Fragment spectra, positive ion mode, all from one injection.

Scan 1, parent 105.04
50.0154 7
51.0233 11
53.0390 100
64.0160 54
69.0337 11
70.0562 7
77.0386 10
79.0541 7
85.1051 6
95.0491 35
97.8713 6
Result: Unassigned. RT 0.3 min.

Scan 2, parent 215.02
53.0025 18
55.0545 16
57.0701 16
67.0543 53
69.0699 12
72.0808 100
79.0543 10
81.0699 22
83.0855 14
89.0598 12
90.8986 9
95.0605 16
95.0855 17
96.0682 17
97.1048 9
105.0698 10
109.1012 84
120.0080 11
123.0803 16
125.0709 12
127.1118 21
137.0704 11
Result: Small ions: 95.0605 C5H7N2+, 79.0543 C6H7+, 67.0543 C5H7+, 55.0545 C4H7+. RT 0.4 min.

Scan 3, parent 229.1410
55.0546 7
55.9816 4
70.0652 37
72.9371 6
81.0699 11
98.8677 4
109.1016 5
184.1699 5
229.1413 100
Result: Small ions: 70.0652 C4H8N+. Possible markers: 70.0652 (proline immonium). RT 1.0 min.

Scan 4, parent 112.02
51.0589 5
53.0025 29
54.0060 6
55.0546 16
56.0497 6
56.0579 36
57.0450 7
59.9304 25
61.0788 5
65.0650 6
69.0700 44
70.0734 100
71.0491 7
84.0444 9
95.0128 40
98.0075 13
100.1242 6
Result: Not annotated. RT 1.1 min.

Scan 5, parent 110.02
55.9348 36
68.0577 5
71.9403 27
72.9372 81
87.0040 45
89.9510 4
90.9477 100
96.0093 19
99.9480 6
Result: Likely inorganic or metal-containing ion. (p = 0.80). RT 1.2 min.

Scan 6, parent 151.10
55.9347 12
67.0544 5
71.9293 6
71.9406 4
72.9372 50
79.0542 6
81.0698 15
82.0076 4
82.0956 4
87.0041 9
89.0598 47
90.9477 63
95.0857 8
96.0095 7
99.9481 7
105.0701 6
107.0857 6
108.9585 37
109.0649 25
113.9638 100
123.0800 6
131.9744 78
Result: Small ions: 123.0800 C8H11O+, 109.0649 C7H9O+, 107.0857 C8H11+, 105.0701 C8H9+, 95.0857 C7H11+, 81.0698 C6H9+, 79.0542 C6H7+. RT 1.3 min.

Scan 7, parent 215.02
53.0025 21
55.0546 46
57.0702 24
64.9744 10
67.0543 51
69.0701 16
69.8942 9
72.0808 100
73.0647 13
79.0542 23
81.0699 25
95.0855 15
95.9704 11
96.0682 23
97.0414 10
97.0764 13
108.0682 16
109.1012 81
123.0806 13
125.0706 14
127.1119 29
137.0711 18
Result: Small ions: 79.0542 C6H7+, 73.0647 C4H9O+, 67.0543 C5H7+, 55.0546 C4H7+. RT 1.4 min.

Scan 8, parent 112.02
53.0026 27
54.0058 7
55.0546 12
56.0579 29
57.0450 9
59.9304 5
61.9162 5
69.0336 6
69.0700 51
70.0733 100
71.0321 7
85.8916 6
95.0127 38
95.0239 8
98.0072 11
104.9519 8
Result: No confident match or formula. RT 1.7 min.

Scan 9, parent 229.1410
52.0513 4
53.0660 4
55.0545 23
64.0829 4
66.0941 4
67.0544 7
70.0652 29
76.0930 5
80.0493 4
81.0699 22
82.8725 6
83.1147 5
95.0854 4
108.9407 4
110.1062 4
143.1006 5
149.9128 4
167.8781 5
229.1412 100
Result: Small ions: 80.0493 C5H6N+, 70.0652 C4H8N+. Possible markers: 70.0652 (proline immonium). RT 1.9 min.

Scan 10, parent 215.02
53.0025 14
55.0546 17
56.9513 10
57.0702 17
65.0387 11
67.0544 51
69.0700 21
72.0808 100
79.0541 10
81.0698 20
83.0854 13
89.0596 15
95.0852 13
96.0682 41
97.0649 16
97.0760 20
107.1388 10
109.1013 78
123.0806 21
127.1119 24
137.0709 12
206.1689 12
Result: Small ions: 89.0596 C4H9O2+, 79.0541 C6H7+, 67.0544 C5H7+, 65.0387 C5H5+, 55.0546 C4H7+. RT 1.9 min.

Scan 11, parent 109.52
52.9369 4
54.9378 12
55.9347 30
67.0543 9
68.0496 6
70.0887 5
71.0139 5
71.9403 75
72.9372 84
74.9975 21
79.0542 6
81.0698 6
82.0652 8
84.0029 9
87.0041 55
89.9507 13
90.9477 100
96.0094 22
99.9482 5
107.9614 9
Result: Likely inorganic or metal-containing ion. (p = 0.80). RT 2.0 min.

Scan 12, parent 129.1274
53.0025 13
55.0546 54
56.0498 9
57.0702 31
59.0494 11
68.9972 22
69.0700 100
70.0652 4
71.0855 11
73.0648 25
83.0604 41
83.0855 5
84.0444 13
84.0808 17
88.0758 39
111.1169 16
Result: Small ions: 111.1169 C8H15+, 84.0808 C5H10N+, 73.0648 C4H9O+, 71.0855 C5H11+, 69.0700 C5H9+, 59.0494 C3H7O+, 57.0702 C4H9+, 56.0498 C3H6N+, 55.0546 C4H7+. Possible markers: 84.0808 (lysine or pipecolate immonium). RT 2.1 min.

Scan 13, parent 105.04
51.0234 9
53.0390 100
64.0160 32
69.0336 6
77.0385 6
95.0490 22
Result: Not annotated. RT 2.4 min.

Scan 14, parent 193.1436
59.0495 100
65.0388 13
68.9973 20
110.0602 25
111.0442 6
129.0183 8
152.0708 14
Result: Small ions: 59.0495 C3H7O+. RT 3.1 min.

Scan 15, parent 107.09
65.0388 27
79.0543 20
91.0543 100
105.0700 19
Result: Not annotated. RT 3.2 min.

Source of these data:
MS platform: Q Exactive
Run type: standard
Method: MS/MS fragmentation, positive mode
Material: metabolite standard mixture 2 (amino acids, organic acids, sugars, lactones, carnitine, choline)
Title: Glasgow Polyomics Metabolite Standards (mainly amino acid, sugar, nucleotide, and TCA cycle metabolism) measured with pHILIC and HILIC gradients
Keywords: Metabolite Standards, Reference Compounds, Amino acids, Sugars, TCA cycle intermediates, pHILIC
